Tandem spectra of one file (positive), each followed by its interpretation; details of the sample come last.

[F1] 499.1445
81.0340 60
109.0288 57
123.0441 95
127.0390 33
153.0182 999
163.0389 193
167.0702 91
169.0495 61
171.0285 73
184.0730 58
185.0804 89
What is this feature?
Fragments with one fitting formula: 123.0441 C7H7O2+, 109.0288 C6H5O2+, 81.0340 C5H5O+. It comes off at 117 s.

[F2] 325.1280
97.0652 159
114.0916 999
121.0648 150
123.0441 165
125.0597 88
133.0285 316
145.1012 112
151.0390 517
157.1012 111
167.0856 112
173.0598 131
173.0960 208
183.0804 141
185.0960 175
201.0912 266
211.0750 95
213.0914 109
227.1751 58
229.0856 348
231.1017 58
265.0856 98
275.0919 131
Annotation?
Fragments with one fitting formula: 157.1012 C12H13+, 145.1012 C11H13+, 125.0597 C7H9O2+, 123.0441 C7H7O2+, 121.0648 C8H9O+, 114.0916 C6H12NO+, 97.0652 C6H9O+. It comes off at 117 s.

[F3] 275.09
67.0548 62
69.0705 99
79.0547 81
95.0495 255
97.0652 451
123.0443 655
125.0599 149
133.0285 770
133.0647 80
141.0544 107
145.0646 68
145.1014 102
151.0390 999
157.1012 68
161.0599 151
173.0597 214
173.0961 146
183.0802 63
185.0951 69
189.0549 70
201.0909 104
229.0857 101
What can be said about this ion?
Fragments with one fitting formula: 157.1012 C12H13+, 145.1014 C11H13+, 145.0646 C10H9O+, 141.0544 C7H9O3+, 133.0647 C9H9O+, 125.0599 C7H9O2+, 123.0443 C7H7O2+, 97.0652 C6H9O+, 95.0495 C6H7O+, 79.0547 C6H7+, 67.0548 C5H7+. It comes off at 117 s.

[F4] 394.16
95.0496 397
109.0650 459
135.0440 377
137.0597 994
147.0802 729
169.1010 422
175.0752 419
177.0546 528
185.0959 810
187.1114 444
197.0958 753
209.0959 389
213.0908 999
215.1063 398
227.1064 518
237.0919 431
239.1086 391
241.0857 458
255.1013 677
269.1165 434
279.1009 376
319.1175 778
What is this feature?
Reads as calcium adduct ion (CaC12H31N2O8Na+). It comes off at 118 s.

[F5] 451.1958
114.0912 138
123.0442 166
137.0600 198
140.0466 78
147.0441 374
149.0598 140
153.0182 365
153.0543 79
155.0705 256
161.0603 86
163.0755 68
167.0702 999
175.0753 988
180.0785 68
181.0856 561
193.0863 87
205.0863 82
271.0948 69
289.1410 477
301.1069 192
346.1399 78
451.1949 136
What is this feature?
Fragments with one fitting formula: 155.0705 C8H11O3+, 137.0600 C8H9O2+, 123.0442 C7H7O2+, 114.0912 C6H12NO+. It comes off at 118 s.

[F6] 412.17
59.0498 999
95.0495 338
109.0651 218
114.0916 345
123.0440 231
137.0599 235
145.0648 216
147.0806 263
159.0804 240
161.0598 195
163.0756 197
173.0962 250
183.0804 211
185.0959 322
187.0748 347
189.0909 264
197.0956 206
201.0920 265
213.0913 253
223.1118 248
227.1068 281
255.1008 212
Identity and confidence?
Fragments with one fitting formula: 137.0599 C8H9O2+, 123.0440 C7H7O2+, 114.0916 C6H12NO+, 109.0651 C7H9O+, 95.0495 C6H7O+. It comes off at 118 s.

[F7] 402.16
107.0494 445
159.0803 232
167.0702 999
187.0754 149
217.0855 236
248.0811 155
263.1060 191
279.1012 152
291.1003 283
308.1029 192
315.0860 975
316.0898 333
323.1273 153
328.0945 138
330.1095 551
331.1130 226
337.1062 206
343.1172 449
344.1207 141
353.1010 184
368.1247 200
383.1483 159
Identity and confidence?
Reads as calcium adduct ion (CaC14H34O8S+). It comes off at 118 s.

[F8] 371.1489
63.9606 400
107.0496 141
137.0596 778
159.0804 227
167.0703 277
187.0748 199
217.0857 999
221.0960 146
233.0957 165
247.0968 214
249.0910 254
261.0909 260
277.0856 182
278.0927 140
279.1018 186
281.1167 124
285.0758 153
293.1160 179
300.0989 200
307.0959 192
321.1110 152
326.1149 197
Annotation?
Fragments with one fitting formula: 107.0496 C7H7O+. It comes off at 119 s.

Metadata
Organism or sample type: Euphorbiaceae
MS platform: Q-Exactive Plus
Preparation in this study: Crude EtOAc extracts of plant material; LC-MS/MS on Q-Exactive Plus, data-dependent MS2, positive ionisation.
Method: Q-Exactive Plus, ddMS2, positive mode
Setting: New Caledonia
Extract: ethyl acetate
Material: plant crude extract
Data set: New Caledonian Euphorbiaceae part2
